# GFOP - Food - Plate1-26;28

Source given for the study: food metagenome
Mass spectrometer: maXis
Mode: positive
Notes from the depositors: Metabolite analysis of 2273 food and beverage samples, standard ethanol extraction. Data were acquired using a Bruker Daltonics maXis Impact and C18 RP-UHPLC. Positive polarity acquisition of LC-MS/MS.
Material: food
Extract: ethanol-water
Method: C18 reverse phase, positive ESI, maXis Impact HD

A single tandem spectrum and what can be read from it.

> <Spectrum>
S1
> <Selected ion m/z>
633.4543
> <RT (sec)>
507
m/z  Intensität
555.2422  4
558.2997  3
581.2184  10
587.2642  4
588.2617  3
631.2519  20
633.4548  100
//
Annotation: Ion formula probably C32H66NaO10+. This ion alone may not settle the call.
